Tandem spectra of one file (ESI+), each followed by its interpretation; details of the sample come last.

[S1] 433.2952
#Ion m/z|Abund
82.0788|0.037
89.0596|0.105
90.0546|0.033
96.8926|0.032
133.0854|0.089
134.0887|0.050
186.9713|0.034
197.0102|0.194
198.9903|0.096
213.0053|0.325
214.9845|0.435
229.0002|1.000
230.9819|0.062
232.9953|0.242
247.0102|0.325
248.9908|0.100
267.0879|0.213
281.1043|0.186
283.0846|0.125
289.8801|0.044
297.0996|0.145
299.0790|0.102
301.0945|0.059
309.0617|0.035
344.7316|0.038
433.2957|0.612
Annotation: Unknown. It comes off at 2.1 min.

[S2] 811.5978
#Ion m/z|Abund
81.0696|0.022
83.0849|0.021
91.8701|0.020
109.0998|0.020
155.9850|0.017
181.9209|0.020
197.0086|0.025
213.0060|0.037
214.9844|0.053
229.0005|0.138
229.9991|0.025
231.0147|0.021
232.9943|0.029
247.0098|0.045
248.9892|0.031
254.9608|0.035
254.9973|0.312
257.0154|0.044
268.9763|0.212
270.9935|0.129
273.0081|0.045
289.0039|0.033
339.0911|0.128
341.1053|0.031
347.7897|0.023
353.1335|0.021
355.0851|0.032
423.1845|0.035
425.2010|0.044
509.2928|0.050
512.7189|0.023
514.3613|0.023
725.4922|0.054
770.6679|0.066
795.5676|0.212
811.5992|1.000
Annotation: Not annotated. It comes off at 7.0 min.

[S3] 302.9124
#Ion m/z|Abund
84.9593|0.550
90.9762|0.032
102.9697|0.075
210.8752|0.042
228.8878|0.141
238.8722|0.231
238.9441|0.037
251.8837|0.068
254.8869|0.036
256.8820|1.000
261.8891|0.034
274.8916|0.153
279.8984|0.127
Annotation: Reads as inorganic or metal-containing ion. Estimated probability 0.80. It comes off at 7.8 min.

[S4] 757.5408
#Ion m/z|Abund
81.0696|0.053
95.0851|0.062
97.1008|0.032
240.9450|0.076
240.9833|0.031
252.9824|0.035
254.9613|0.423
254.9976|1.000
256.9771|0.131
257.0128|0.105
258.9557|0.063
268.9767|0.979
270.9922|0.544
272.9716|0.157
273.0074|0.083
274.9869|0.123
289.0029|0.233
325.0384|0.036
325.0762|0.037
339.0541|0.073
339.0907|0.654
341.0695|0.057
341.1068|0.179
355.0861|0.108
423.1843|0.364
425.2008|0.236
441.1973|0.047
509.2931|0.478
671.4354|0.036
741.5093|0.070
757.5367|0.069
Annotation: Unassigned. It comes off at 7.6 min.

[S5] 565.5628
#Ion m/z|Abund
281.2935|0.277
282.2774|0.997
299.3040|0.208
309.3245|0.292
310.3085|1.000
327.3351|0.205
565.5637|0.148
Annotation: Likely N-[2-(hexadecanoylamino)ethyl]octadecanamide, CCCCCCCCCCCCCCCCCC(=O)NCCNC(=O)CCCCCCCCCCCCCCC or a close isomer (C36H72N2O2, [M+H]+). Likely class: Fatty Acyls. Estimated probability 0.73. It comes off at 5.8 min.
Peak assignments: 565.5637 = C36H73N2O2+ (precursor) | 327.3351 = C20H43N2O+ | 310.3085 = C20H40NO+ | 309.3245 = C20H41N2+ | 299.3040 = C18H39N2O+ | 282.2774 = C18H36NO+ | 281.2935 = C18H37N2+
Structure candidates for C36H72N2O2 [M+H]+, most likely first: N-[2-(hexadecanoylamino)ethyl]octadecanamide, CCCCCCCCCCCCCCCCCC(=O)NCCNC(=O)CCCCCCCCCCCCCCC 0.73 | none of these 0.27

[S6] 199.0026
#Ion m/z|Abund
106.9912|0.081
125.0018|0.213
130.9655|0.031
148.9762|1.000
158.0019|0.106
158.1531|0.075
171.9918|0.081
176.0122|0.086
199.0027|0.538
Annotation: Neutral losses: C2H2O3 to 125.0018. It comes off at 4.9 min.

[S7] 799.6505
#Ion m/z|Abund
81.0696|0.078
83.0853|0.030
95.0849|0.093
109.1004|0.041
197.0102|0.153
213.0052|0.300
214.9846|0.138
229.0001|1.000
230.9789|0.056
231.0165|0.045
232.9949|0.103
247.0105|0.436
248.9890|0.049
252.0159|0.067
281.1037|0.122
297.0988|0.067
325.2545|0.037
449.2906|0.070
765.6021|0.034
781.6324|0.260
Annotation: No confident match or formula. It comes off at 5.8 min.

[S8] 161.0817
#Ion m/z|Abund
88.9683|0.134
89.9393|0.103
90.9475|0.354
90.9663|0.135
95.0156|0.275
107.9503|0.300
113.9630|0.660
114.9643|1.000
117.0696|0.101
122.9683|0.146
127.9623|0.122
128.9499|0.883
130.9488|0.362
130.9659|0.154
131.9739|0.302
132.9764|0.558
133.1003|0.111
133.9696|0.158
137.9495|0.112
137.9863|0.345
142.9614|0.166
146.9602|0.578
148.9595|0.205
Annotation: Reads as inorganic or metal-containing ion. Estimated probability 0.80. It comes off at 0.5 min.

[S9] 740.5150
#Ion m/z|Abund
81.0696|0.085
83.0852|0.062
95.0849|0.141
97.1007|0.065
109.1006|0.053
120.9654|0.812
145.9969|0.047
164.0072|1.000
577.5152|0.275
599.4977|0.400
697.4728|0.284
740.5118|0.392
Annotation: Ion C39H76NNaO8P+, likely [M+Na]+ of C39H76NO8P; structure open. Likely class: Glycerophospholipids. Estimated probability 0.88. It comes off at 5.6 min.
Peak assignments: 740.5118 = C39H76NNaO8P+ (precursor) | 697.4728 = C37H71NaO8P+ (C2H5N lost) | 599.4977 = C37H68NaO4+ | 577.5152 = C37H69O4+ | 164.0072 = C2H8NNaO4P+ | 145.9969 = C2H6NNaO3P+ | 109.1006 = C8H13+ | 97.1007 = C7H13+ | 95.0849 = C7H11+ | 83.0852 = C6H11+ | 81.0696 = C6H9+

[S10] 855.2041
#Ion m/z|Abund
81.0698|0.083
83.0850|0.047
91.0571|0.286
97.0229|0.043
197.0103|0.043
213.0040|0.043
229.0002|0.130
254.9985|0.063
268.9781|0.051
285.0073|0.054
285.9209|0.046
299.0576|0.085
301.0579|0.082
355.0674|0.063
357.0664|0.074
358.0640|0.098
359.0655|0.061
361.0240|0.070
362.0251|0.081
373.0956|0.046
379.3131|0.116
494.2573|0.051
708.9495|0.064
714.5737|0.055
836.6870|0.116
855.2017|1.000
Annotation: Unknown. It comes off at 6.2 min.

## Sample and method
Acquired on: Q Exactive
Study design: Melon seeds were treated with Bacillus subtilis or purified extracellular matrix components (TasA, fengycin) and the metabolome of the resulting radicles was profiled by untargeted LC-MS/MS. The design compares treated radicles with water-treated controls.
Sample metadata: run type: blank
Study: Bacterized roots 3 (missing samples)
